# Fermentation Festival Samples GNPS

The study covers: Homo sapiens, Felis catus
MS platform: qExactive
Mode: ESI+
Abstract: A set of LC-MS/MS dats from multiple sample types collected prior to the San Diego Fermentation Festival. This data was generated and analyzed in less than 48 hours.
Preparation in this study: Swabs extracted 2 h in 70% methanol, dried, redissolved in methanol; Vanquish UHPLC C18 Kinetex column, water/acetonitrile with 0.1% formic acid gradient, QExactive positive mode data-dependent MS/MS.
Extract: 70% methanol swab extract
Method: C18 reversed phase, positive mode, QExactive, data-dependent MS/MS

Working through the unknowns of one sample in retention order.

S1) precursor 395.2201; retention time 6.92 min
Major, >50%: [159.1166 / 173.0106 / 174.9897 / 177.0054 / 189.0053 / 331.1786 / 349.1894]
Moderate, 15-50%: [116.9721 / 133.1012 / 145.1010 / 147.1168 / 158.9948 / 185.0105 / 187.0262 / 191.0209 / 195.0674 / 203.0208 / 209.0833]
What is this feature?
Fragments with one fitting formula: 159.1166 C12H15+, 147.1168 C11H15+, 145.1010 C11H13+, 133.1012 C10H13+.

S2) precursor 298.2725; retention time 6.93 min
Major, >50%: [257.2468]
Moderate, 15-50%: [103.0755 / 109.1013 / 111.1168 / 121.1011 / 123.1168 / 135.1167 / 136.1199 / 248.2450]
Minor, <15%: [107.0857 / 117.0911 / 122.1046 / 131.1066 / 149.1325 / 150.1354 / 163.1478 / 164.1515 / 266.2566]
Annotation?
Fragments with one fitting formula: 131.1066 C7H15O2+, 123.1168 C9H15+, 117.0911 C6H13O2+, 111.1168 C8H15+, 109.1013 C8H13+, 103.0755 C5H11O2+.

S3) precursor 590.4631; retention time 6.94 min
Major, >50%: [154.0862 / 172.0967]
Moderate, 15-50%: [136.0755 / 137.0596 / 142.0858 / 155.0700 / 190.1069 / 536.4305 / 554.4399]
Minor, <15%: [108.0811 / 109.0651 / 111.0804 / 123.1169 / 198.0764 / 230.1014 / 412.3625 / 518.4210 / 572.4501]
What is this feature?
Fragments with one fitting formula: 172.0967 C8H14NO3+, 155.0700 C8H11O3+, 154.0862 C8H12NO2+, 136.0755 C8H10NO+, 111.0804 C7H11O+.
